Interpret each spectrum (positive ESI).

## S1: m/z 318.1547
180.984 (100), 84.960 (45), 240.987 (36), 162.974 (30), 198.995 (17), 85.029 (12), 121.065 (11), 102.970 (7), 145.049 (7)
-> Ion formula C14H24NO7+; adduct and structure open. Much of the strong signal is not assigned to this ion.

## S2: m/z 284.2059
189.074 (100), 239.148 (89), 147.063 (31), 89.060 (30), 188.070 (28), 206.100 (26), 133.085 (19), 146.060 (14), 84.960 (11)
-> Ion formula C12H30NO6+; adduct and structure open. This scan alone may not settle the call. Much of the strong signal is not assigned to this ion.

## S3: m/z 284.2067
239.149 (100, C10H23O6+ (C2H7N lost)), 89.060 (50, C4H9O2+), 79.022 (45), 133.086 (30, C6H13O3+), 92.026 (24, C6H4O+•)
-> C12H30NO6+; most likely C12H26O6 as [M+NH4]+. No structure assigned. This scan alone may not settle the call.
Structure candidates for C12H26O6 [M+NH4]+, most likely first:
  3,6,9,12,15-Pentaoxaheptadecan-1-ol, CCOCCOCCOCCOCCOCCO (49%)
  none of these (51%)

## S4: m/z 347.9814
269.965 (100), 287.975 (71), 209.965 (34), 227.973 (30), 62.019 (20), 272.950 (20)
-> Likely inorganic or metal-containing ion.

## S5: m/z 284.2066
239.149 (100, C10H23O6+ (C2H7N lost)), 89.060 (50, C4H9O2+), 133.086 (40, C6H13O3+), 79.022 (21)
-> Tentatively 3,6,9,12,15-Pentaoxaheptadecan-1-ol, CCOCCOCCOCCOCCOCCO (C12H26O6, [M+NH4]+). Class: Organooxygen compounds.
Structure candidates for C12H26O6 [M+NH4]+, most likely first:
  3,6,9,12,15-Pentaoxaheptadecan-1-ol, CCOCCOCCOCCOCCOCCO (55%)
  none of these (45%)

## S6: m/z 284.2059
239.148 (100, C10H23O6+ (C2H7N lost)), 189.074 (68), 92.028 (34), 89.060 (32, C4H9O2+)
-> C12H30NO6+; most likely C12H26O6 as [M+NH4]+. No structure assigned. This scan alone may not settle the call.
Structure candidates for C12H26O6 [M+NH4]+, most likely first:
  3,6,9,12,15-Pentaoxaheptadecan-1-ol, CCOCCOCCOCCOCCOCCO (49%)
  none of these (51%)

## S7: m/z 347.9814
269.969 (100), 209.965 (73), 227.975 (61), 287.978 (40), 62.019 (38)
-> Likely inorganic or metal-containing ion.

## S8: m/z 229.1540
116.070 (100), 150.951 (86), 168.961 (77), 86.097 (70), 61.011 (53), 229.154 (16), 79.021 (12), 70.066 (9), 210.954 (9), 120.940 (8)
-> Ion formula probably C11H21N2O3+. Much of the strong signal is not assigned to this ion.

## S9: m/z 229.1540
116.070 (100, C5H10NO2+), 86.097 (61, C5H12N+), 150.951 (61), 168.961 (56), 61.011 (47), 229.155 (17, C11H21N2O3+ (precursor)), 70.065 (11, C4H8N+), 92.028 (10), 79.021 (9), 198.954 (7), 120.940 (6)
-> Ion formula probably C11H21N2O3+.

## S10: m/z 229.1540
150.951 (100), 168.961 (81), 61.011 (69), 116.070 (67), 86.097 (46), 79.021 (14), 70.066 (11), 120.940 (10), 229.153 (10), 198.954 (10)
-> Ion formula probably C11H21N2O3+. Much of the strong signal is not assigned to this ion.

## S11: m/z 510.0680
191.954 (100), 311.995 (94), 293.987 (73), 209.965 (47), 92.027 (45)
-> Likely inorganic or metal-containing ion.

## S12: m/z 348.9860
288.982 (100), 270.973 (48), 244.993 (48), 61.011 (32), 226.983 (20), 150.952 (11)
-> Likely inorganic or metal-containing ion.

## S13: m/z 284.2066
239.149 (100, C10H23O6+ (C2H7N lost)), 89.060 (55, C4H9O2+), 133.086 (34, C6H13O3+), 284.207 (9, C12H30NO6+ (precursor)), 79.022 (6), 177.112 (5), 92.030 (4), 84.960 (4)
-> Tentatively 3,6,9,12,15-Pentaoxaheptadecan-1-ol, CCOCCOCCOCCOCCOCCO (C12H26O6, [M+NH4]+). Class: Organooxygen compounds.
Structure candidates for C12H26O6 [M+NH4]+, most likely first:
  3,6,9,12,15-Pentaoxaheptadecan-1-ol, CCOCCOCCOCCOCCOCCO (54%)
  none of these (46%)

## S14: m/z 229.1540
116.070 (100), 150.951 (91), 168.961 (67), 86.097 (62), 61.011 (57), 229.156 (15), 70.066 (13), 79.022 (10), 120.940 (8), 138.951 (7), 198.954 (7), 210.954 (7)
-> Ion formula probably C11H21N2O3+. Much of the strong signal is not assigned to this ion.

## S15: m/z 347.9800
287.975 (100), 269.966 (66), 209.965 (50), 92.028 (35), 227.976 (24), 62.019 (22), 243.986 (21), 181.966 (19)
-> Likely inorganic or metal-containing ion.

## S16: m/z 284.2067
239.149 (100, C10H23O6+ (C2H7N lost)), 89.060 (46, C4H9O2+), 133.086 (31, C6H13O3+), 79.022 (16)
-> Tentatively 3,6,9,12,15-Pentaoxaheptadecan-1-ol, CCOCCOCCOCCOCCOCCO (C12H26O6, [M+NH4]+).
Structure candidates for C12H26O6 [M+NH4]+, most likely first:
  3,6,9,12,15-Pentaoxaheptadecan-1-ol, CCOCCOCCOCCOCCOCCO (55%)
  none of these (45%)

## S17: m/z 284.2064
239.149 (100, C10H23O6+ (C2H7N lost)), 89.060 (47, C4H9O2+), 133.086 (28, C6H13O3+), 284.206 (9, C12H30NO6+ (precursor)), 180.984 (6)
-> Tentatively 3,6,9,12,15-Pentaoxaheptadecan-1-ol, CCOCCOCCOCCOCCOCCO (C12H26O6, [M+NH4]+). Class: Organooxygen compounds.
Structure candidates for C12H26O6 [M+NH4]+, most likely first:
  3,6,9,12,15-Pentaoxaheptadecan-1-ol, CCOCCOCCOCCOCCOCCO (55%)
  none of these (45%)

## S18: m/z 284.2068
239.149 (100, C10H23O6+ (C2H7N lost)), 89.060 (52, C4H9O2+), 133.086 (27, C6H13O3+), 189.074 (25), 152.057 (24), 79.022 (17), 92.030 (17)
-> C12H30NO6+; most likely C12H26O6 as [M+NH4]+. No structure assigned. Class: Organooxygen compounds. This scan alone may not settle the call.
Structure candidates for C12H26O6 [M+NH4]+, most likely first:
  3,6,9,12,15-Pentaoxaheptadecan-1-ol, CCOCCOCCOCCOCCOCCO (49%)
  none of these (51%)

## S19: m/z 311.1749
311.175 (100, C19H23N2O2+ (precursor)), 293.165 (11, C19H21N2O+ (H2O lost)), 92.025 (9, C6H4O+•), 232.955 (5), 196.112 (4, C14H14N+), 172.953 (4), 190.963 (4), 150.091 (4, C9H12NO+), 92.032 (4), 221.107 (3, C15H13N2+ (C4H10O2 lost))
-> Ion formula probably C19H23N2O2+.

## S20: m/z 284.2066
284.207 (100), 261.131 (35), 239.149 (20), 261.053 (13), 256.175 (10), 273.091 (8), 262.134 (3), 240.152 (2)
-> Ion formula C12H30NO6+; adduct and structure open. This scan alone may not settle the call.

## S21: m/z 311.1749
311.175 (100, C19H23N2O2+ (precursor)), 293.164 (17, C19H21N2O+ (H2O lost)), 196.112 (8, C14H14N+), 92.029 (6), 150.091 (6, C9H12NO+), 98.060 (5, C5H8NO+), 108.081 (4, C7H10N+), 168.081 (3, C12H10N+), 232.956 (3), 172.952 (3), 70.066 (2, C4H8N+)
-> C19H23N2O2+; most likely C19H22N2O2 as [M+H]+. No structure assigned.

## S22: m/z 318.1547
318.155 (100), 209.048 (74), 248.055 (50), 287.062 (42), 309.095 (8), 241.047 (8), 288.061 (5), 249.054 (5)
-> Ion formula C14H24NO7+; adduct and structure open. This scan alone may not settle the call. Much of the strong signal is not assigned to this ion.

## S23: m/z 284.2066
239.149 (100, C10H23O6+ (C2H7N lost)), 89.060 (44, C4H9O2+), 133.086 (29, C6H13O3+), 92.028 (10)
-> Tentatively 3,6,9,12,15-Pentaoxaheptadecan-1-ol, CCOCCOCCOCCOCCOCCO (C12H26O6, [M+NH4]+). Class: Organooxygen compounds.
Structure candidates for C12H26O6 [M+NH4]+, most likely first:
  3,6,9,12,15-Pentaoxaheptadecan-1-ol, CCOCCOCCOCCOCCOCCO (55%)
  none of these (45%)

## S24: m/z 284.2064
239.148 (100, C10H23O6+ (C2H7N lost)), 89.060 (41, C4H9O2+), 133.086 (37, C6H13O3+), 92.028 (17), 182.979 (16)
-> C12H30NO6+; most likely C12H26O6 as [M+NH4]+. No structure assigned. Class: Organooxygen compounds. This scan alone may not settle the call.
Structure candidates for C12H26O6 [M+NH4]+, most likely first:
  3,6,9,12,15-Pentaoxaheptadecan-1-ol, CCOCCOCCOCCOCCOCCO (49%)
  none of these (51%)

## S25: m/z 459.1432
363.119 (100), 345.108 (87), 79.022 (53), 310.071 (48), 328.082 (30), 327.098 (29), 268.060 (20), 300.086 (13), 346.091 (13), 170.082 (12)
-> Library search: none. Tentative formulas, best first: C19H27N2O9S+, score 0.39.

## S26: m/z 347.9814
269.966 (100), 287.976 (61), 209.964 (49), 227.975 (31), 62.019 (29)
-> Likely inorganic or metal-containing ion.

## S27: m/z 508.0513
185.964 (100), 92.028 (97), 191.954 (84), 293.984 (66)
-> Likely inorganic or metal-containing ion.

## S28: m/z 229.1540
116.070 (100, C5H10NO2+), 150.951 (69), 86.097 (67, C5H12N+), 168.961 (56), 61.011 (41), 70.066 (17, C4H8N+), 229.155 (12, C11H21N2O3+ (precursor)), 79.022 (7)
-> Ion formula probably C11H21N2O3+. Class: Carboxylic acids and derivatives.

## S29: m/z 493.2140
476.187 (100, C19H30N3O11+ (NH3 lost)), 477.190 (23), 493.214 (14, C19H33N4O11+ (precursor)), 478.193 (6)
-> [M+NH4]+ of C19H29N3O11; probably (anNAM)-Ae, CC(=O)NC1C2OCC(O2)C(O)C1OC(C)C(=O)NC(C)C(=O)NC(CCC(=O)O)C(=O)O or a near isomer. Class: Carboxylic acids and derivatives. This scan alone may not settle the call.
Structure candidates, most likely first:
  (anNAM)-Ae, CC(=O)NC1C2OCC(O2)C(O)C1OC(C)C(=O)NC(C)C(=O)NC(CCC(=O)O)C(=O)O as [M+NH4]+ (78%)
  (NAM)-Aq, CC(=O)NC1C(O)OC(CO)C(O)C1OC(C)C(=O)NC(C)C(=O)NC(CCC(=O)O)C(N)=O as [M+H]+ (3%)
  none of these (19%)
